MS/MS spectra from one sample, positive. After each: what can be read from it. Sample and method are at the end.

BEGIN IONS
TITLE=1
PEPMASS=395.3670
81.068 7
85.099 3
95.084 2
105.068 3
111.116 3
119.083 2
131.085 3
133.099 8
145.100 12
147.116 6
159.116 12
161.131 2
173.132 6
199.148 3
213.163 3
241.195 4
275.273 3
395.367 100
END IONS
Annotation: Best ion formula, uncertain: C29H47+. Class: Steroids and steroid derivatives. Estimated probability 0.88. It comes off at 7.0 min.
Possible structures (probability): 19% Ikshusterol, CCC(CCC(C)C1CCC2C3C(O)C=C4CC(O)CCC4(C)C3CCC12C)C(C)C as [M+H-2H2O]+; 4% Stigmast-4-ene-3,6-diol, CCC(CCC(C)C1CCC2C3CC(O)C4=CC(O)CCC4(C)C3CCC12C)C(C)C as [M+H-2H2O]+; 4% CCC(CCC(C)C1CCC2C3C=CC4=CC=CCC4(C)C3CCC12C)C(C)C as [M+H]+; 73% something else
Peak assignments: 395.367: C29H47+ (precursor); 275.273: C20H35+; 241.195: C18H25+; 213.163: C16H21+; 199.148: C15H19+; 173.132: C13H17+; 159.116: C12H15+; 147.116: C11H15+; 145.100: C11H13+; 131.085: C10H11+; 111.116: C8H15+

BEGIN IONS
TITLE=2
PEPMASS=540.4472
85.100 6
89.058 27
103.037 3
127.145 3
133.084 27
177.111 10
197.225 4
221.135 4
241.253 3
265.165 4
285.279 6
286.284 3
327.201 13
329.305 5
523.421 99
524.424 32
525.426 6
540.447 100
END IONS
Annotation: Best ion formula, uncertain: C28H62NO8+. This scan alone may not settle the call. Estimated probability 0.73. It comes off at 7.1 min.
Possible structures for C28H58O8 [M+NH4]+ (probability): 24% CCCCCCCCCCCCCCOCCOCCOCCOCCOCCOCCOCCO; 76% something else
Peak assignments: 540.447: C28H62NO8+ (precursor); 523.421: C28H59O8+; 327.201: C14H31O8+; 285.279: C18H37O2+

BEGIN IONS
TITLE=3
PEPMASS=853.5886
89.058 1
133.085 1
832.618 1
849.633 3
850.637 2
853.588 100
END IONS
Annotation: Best ion formula, uncertain: C42H86NaO15+. Another ion of the same compound would help confirm this. It comes off at 7.0 min.

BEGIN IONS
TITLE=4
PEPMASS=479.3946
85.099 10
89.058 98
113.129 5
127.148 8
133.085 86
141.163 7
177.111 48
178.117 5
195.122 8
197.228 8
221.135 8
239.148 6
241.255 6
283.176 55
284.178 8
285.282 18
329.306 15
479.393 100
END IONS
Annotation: Best ion formula, uncertain: C26H55O7+. This scan alone may not settle the call. It comes off at 7.1 min.

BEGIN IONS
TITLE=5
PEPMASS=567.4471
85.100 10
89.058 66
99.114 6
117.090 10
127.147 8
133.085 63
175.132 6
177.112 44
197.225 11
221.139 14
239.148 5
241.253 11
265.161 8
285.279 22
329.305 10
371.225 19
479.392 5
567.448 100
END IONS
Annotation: Ion C30H63O9+, likely [M+H]+ of C30H62O9; structure open. Class: Organooxygen compounds. Estimated probability 0.96. It comes off at 7.1 min.
Possible structures for C30H62O9 [M+H]+ (probability): 49% CCCCCCCCCCCCCCOCCOCCOCCOCCOCCOCCOCCOCCO; 51% something else
Peak assignments: 567.448: C30H63O9+ (precursor); 479.392: C26H55O7+; 371.225: C16H35O9+; 329.305: C20H41O3+; 285.279: C18H37O2+; 241.253: C16H33O+; 239.148: C10H23O6+; 221.139: C10H21O5+; 197.225: C14H29+; 177.112: C8H17O4+; 175.132: C9H19O3+; 133.085: C6H13O3+; 117.090: C6H13O2+; 85.100: C6H13+

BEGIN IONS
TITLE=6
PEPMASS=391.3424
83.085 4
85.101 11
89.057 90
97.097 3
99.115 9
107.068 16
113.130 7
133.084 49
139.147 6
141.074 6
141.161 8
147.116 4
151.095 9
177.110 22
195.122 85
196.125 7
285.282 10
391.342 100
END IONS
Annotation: Best ion formula, uncertain: C22H47O5+. This scan alone may not settle the call. It comes off at 7.2 min.

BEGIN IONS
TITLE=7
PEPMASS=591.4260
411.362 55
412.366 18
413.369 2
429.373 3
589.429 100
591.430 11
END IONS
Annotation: Ion C35H59O7+, likely [M+H]+ of C35H58O7; structure open. Much of the strong signal is not assigned to this ion. It comes off at 7.1 min.

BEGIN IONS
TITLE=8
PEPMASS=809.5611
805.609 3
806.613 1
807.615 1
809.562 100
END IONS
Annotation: Best ion formula, uncertain: C40H82NaO14+. Another ion of the same compound would help confirm this. It comes off at 7.0 min.

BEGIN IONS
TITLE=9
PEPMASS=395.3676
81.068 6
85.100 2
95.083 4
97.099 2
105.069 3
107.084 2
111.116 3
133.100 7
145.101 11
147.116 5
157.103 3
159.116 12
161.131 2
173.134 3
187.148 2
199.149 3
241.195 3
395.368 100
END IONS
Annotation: Composition C29H47+; not identified further. This scan alone may not settle the call. Estimated probability 0.95. It comes off at 6.9 min.
Peak assignments: 395.368: C29H47+ (precursor); 241.195: C18H25+; 199.149: C15H19+; 187.148: C14H19+; 161.131: C12H17+; 159.116: C12H15+; 147.116: C11H15+; 145.101: C11H13+; 133.100: C10H13+; 111.116: C8H15+; 105.069: C8H9+

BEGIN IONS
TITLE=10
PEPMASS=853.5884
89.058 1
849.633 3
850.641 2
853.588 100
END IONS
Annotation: Best ion formula, uncertain: C42H86NaO15+. Another ion of the same compound would help confirm this. It comes off at 7.0 min.

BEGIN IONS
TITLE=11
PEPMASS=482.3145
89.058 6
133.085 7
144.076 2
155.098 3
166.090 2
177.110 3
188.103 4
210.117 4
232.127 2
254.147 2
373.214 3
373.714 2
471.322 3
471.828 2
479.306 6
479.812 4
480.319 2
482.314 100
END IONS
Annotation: By mass alone: 144.076 C5H10N3O2+, 133.085 C6H13O3+. Possible markers: 133.085 (polyethylene glycol unit). Formula: undetermined. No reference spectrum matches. It comes off at 6.9 min.

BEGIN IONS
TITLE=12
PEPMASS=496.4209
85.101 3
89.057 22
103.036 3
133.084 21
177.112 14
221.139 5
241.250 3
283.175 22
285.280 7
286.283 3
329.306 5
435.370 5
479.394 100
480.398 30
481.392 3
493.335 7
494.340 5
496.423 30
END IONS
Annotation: Best ion formula, uncertain: C26H58NO7+. This scan alone may not settle the call. Estimated probability 0.73. It comes off at 7.1 min.
Possible structures for C26H54O7 [M+NH4]+ (probability): 24% 3,6,9,12,15,18-Hexaoxadotriacontan-1-ol, CCCCCCCCCCCCCCOCCOCCOCCOCCOCCOCCO; 76% something else
Peak assignments: 496.423: C26H58NO7+ (precursor); 479.394: C26H55O7+; 283.175: C12H27O7+

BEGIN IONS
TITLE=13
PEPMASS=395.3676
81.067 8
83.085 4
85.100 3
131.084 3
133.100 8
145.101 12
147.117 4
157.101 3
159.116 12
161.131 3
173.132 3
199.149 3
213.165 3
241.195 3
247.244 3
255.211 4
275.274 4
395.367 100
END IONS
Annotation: Best ion formula, uncertain: C29H47+. Class: Steroids and steroid derivatives. Estimated probability 0.88. It comes off at 6.9 min.
Possible structures (probability): 19% Ikshusterol, CCC(CCC(C)C1CCC2C3C(O)C=C4CC(O)CCC4(C)C3CCC12C)C(C)C as [M+H-2H2O]+; 4% Stigmast-4-ene-3,6-diol, CCC(CCC(C)C1CCC2C3CC(O)C4=CC(O)CCC4(C)C3CCC12C)C(C)C as [M+H-2H2O]+; 4% CCC(CCC(C)C1CCC2C3C=CC4=CC=CCC4(C)C3CCC12C)C(C)C as [M+H]+; 73% something else
Peak assignments: 395.367: C29H47+ (precursor); 275.274: C20H35+; 255.211: C19H27+; 241.195: C18H25+; 199.149: C15H19+; 173.132: C13H17+; 161.131: C12H17+; 159.116: C12H15+; 157.101: C12H13+; 147.117: C11H15+; 145.101: C11H13+; 133.100: C10H13+; 83.085: C6H11+

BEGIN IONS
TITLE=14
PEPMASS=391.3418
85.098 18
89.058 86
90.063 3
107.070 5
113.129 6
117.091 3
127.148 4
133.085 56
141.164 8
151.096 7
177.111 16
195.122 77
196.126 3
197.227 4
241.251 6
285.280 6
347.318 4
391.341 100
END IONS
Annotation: Ion C22H47O5+, likely [M+H]+ of C22H46O5; structure open. This scan alone may not settle the call. Estimated probability 0.77. It comes off at 7.2 min.
Possible structures for C22H46O5 [M+H]+ (probability): 27% 2-[2-[2-(2-tetradecoxyethoxy)ethoxy]ethoxy]ethanol, CCCCCCCCCCCCCCOCCOCCOCCOCCO; 5% 2-[2-[2-(2-tetradecan-6-yloxyethoxy)ethoxy]ethoxy]ethanol, CCCCCCCCC(CCCCC)OCCOCCOCCOCCO; 5% 1-[2-[2-[2-(2-hexoxyethoxy)ethoxy]ethoxy]ethoxy]octane, CCCCCCCCOCCOCCOCCOCCOCCCCCC; 4% 1-[2-[2-[2-(2-heptoxyethoxy)ethoxy]ethoxy]ethoxy]heptane, CCCCCCCOCCOCCOCCOCCOCCCCCCC; 3% 2-[2-[2-(2-tetradecan-4-yloxyethoxy)ethoxy]ethoxy]ethanol, CCCCCCCCCCC(CCC)OCCOCCOCCOCCO; 56% something else
Peak assignments: 391.341: C22H47O5+ (precursor); 241.251: C16H33O+; 195.122: C8H19O5+; 151.096: C6H15O4+; 141.164: C10H21+; 127.148: C9H19+; 107.070: C4H11O3+

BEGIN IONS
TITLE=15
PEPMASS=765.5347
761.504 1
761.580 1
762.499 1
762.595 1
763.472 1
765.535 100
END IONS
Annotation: Best ion formula, uncertain: C38H78NaO13+. Another ion of the same compound would help confirm this. It comes off at 6.9 min.

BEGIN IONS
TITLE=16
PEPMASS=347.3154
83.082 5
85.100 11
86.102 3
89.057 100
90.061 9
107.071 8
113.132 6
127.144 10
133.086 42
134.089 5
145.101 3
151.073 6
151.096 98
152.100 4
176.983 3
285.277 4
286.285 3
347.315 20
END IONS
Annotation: Ion C20H43O4+, likely [M+H]+ of C20H42O4; structure open. This scan alone may not settle the call. Estimated probability 0.78. It comes off at 7.2 min.
Possible structures for C20H42O4 [M+H]+ (probability): 35% 2-[2-(2-tetradecoxyethoxy)ethoxy]ethanol, CCCCCCCCCCCCCCOCCOCCOCCO; 3% 1-[2-[2-(2-hexoxyethoxy)ethoxy]ethoxy]octane, CCCCCCCCOCCOCCOCCOCCCCCC; 62% something else
Peak assignments: 347.315: C20H43O4+ (precursor); 151.096: C6H15O4+; 113.132: C8H17+

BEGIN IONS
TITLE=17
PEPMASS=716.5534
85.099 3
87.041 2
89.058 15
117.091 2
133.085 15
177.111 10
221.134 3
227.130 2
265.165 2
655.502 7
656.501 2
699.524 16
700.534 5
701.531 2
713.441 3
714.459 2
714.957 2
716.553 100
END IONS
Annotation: Best ion formula, uncertain: C36H78NO12+. This scan alone may not settle the call. Estimated probability 0.79. It comes off at 7.0 min.
Peak assignments: 716.553: C36H78NO12+ (precursor); 699.524: C36H75O12+; 265.165: C12H25O6+; 227.130: C15H17NO+•; 177.111: C8H17O4+; 133.085: C6H13O3+; 117.091: C6H13O2+

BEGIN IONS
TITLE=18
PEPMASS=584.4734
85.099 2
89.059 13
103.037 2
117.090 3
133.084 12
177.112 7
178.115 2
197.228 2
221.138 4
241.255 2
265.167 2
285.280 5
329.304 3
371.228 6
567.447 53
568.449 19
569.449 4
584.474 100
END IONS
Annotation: [M+NH4]+ of C30H62O9; a weak lead is CCCCCCCCCCCCCCOCCOCCOCCOCCOCCOCCOCCOCCO or something close to it. This scan alone may not settle the call. Estimated probability 0.62. It comes off at 7.1 min.
Possible structures for C30H62O9 [M+NH4]+ (probability): 62% CCCCCCCCCCCCCCOCCOCCOCCOCCOCCOCCOCCOCCO; 38% something else
Peak assignments: 584.474: C30H66NO9+ (precursor); 567.447: C30H63O9+; 371.228: C16H35O9+; 221.138: C10H21O5+; 177.112: C8H17O4+; 89.059: C4H9O2+

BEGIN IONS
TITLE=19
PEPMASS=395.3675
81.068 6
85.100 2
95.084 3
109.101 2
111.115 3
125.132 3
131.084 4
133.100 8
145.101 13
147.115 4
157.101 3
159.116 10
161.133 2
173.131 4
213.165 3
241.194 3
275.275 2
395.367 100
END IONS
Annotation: Composition C29H47+; not identified further. This scan alone may not settle the call. It comes off at 6.9 min.

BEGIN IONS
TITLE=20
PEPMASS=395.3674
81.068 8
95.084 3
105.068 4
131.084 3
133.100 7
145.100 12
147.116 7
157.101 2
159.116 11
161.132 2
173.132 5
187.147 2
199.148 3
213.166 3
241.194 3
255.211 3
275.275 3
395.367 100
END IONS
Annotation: Best ion formula, uncertain: C29H47+. Class: Steroids and steroid derivatives. Estimated probability 0.88. It comes off at 7.0 min.
Possible structures (probability): 19% Ikshusterol, CCC(CCC(C)C1CCC2C3C(O)C=C4CC(O)CCC4(C)C3CCC12C)C(C)C as [M+H-2H2O]+; 4% Stigmast-4-ene-3,6-diol, CCC(CCC(C)C1CCC2C3CC(O)C4=CC(O)CCC4(C)C3CCC12C)C(C)C as [M+H-2H2O]+; 4% CCC(CCC(C)C1CCC2C3C=CC4=CC=CCC4(C)C3CCC12C)C(C)C as [M+H]+; 73% something else
Peak assignments: 395.367: C29H47+ (precursor); 255.211: C19H27+; 241.194: C18H25+; 199.148: C15H19+; 187.147: C14H19+; 173.132: C13H17+; 161.132: C12H17+; 159.116: C12H15+; 157.101: C12H13+; 147.116: C11H15+; 145.100: C11H13+; 133.100: C10H13+; 131.084: C10H11+

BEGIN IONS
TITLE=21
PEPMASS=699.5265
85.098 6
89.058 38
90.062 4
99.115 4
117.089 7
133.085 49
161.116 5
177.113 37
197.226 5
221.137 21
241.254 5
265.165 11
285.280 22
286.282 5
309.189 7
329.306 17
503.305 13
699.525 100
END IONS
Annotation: Ion C36H75O12+, likely [M+H]+ of C36H74O12; structure open. This scan alone may not settle the call. Estimated probability 0.70. It comes off at 7.0 min.
Possible structures for C36H74O12 [M+H]+ (probability): 10% CCCCCCCCCCCCCCOCCOCCOCCOCCOCCOCCOCCOCCOCCOCCOCCO; 3% CCCCCCCCCCCCOCCCCOCCOCCOCCOCCOCCOCCOCCOCCOCCOCCO; 87% something else
Peak assignments: 699.525: C36H75O12+ (precursor); 503.305: C22H47O12+; 329.306: C20H41O3+; 309.189: C14H29O7+; 265.165: C12H25O6+; 221.137: C10H21O5+; 197.226: C14H29+; 177.113: C8H17O4+; 161.116: C8H17O3+; 133.085: C6H13O3+

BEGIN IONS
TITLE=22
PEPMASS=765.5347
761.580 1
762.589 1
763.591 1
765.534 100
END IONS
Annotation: Best ion formula, uncertain: C38H78NaO13+. Another ion of the same compound would help confirm this. It comes off at 7.0 min.

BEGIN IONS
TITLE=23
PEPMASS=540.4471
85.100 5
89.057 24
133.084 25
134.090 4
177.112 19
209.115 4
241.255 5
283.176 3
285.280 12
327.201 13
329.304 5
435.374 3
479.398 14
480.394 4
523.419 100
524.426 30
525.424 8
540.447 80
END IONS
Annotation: Best ion formula, uncertain: C28H62NO8+. This scan alone may not settle the call. Estimated probability 0.73. It comes off at 7.1 min.
Possible structures for C28H58O8 [M+NH4]+ (probability): 24% CCCCCCCCCCCCCCOCCOCCOCCOCCOCCOCCOCCO; 76% something else
Peak assignments: 540.447: C28H62NO8+ (precursor); 523.419: C28H59O8+; 327.201: C14H31O8+; 85.100: C6H13+

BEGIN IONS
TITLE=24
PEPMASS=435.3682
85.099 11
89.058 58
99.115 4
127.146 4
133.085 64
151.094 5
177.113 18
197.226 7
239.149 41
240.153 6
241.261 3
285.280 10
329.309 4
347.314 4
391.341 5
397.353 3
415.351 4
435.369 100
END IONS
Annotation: Ion C24H51O6+, likely [M+H]+ of C24H50O6; structure open. This scan alone may not settle the call. Estimated probability 0.81. It comes off at 7.2 min.
Possible structures for C24H50O6 [M+H]+ (probability): 31% CCCCCCCCCCCCCCOCCOCCOCCOCCOCCO; 14% CCCCCCCCOCCOCCOCCOCCOCCOCCCCCC; 55% something else
Peak assignments: 435.369: C24H51O6+ (precursor); 391.341: C22H47O5+; 347.314: C20H43O4+; 239.149: C10H23O6+; 197.226: C14H29+

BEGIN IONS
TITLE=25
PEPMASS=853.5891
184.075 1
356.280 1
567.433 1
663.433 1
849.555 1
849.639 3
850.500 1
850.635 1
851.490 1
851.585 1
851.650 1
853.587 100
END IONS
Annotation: Best ion formula, uncertain: C42H86NaO15+. Another ion of the same compound would help confirm this. It comes off at 6.8 min.
